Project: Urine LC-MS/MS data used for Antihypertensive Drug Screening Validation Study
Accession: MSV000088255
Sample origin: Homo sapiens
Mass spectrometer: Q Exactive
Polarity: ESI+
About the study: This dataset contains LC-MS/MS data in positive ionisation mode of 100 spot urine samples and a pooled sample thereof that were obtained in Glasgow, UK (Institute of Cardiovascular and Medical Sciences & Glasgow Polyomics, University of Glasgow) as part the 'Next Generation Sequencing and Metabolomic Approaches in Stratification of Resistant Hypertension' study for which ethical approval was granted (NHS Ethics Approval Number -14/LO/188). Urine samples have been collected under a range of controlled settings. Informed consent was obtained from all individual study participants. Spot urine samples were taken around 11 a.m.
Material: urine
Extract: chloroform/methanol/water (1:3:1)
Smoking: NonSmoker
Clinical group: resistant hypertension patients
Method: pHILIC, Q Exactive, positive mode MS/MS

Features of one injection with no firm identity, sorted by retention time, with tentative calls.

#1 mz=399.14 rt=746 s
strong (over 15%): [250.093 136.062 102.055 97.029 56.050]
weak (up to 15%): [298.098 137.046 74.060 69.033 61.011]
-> Low-mass fragments fit 136.062 C5H6N5+, 102.055 C4H8NO2+, 97.029 C5H5O2+, 69.033 C4H5O+, 56.050 C3H6N+. Commonly read as 136.062 (protonated adenine), though other structures fit.

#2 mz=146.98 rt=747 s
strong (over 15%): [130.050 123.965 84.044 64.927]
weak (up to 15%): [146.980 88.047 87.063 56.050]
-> Unknown.

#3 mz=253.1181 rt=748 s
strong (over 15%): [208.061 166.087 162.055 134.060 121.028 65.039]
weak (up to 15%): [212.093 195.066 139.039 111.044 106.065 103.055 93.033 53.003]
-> Low-mass fragments fit 139.039 C7H7O3+, 134.060 C8H8NO+, 121.028 C7H5O2+, 111.044 C6H7O2+, 103.055 C8H7+, 93.033 C6H5O+, 65.039 C5H5+.

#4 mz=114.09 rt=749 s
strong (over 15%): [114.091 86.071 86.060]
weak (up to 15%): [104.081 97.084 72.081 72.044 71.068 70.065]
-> Low-mass fragments fit 86.071 C3H8N3+, 86.060 C4H8NO+, 72.081 C4H10N+, 72.044 C3H6NO+, 70.065 C4H8N+.

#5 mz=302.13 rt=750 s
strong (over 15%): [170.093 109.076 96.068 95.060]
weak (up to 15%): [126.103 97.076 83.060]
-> Low-mass fragments fit 170.093 C7H12N3O2+, 126.103 C6H12N3+, 109.076 C6H9N2+, 97.076 C5H9N2+, 95.060 C5H7N2+.

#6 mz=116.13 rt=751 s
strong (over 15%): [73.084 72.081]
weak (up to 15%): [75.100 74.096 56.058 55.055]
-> Low-mass fragments fit 74.096 C4H12N+, 72.081 C4H10N+.

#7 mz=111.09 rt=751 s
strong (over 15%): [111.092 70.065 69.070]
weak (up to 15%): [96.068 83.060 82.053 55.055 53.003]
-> Low-mass fragments fit 83.060 C4H7N2+, 70.065 C4H8N+, 69.070 C5H9+. Commonly read as 70.065 (proline immonium), though other structures fit.

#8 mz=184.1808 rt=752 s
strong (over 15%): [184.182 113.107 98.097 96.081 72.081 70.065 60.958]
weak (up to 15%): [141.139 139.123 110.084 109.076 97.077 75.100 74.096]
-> Low-mass fragments fit 141.139 C8H17N2+, 139.123 C8H15N2+, 96.081 C6H10N+, 74.096 C4H12N+, 72.081 C4H10N+, 70.065 C4H8N+. Commonly read as 70.065 (proline immonium), though other structures fit.

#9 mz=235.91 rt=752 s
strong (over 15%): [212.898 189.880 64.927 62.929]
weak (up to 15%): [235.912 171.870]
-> Reads as inorganic or metal-containing ion.

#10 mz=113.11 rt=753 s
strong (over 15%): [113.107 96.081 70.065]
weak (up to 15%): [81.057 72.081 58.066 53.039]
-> Unknown.

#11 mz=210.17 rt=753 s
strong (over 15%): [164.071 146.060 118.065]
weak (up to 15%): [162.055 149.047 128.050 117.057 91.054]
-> Unknown.

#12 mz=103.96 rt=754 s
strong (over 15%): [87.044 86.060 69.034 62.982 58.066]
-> Not annotated.

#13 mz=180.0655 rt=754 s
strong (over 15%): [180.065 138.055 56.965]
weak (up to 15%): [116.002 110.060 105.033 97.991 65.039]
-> Low-mass fragments fit 138.055 C7H8NO2+, 110.060 C6H8NO+.

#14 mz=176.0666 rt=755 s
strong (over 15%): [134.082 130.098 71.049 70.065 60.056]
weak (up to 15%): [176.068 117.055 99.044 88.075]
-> Low-mass fragments fit 117.055 C5H9O3+, 99.044 C5H7O2+, 88.075 C4H10NO+, 71.049 C4H7O+, 70.065 C4H8N+. Commonly read as 70.065 (proline immonium), though other structures fit.

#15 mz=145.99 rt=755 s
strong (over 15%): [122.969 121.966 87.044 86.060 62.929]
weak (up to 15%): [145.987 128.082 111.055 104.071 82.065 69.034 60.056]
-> Reads as inorganic or metal-containing ion. This scan alone may not settle the call.
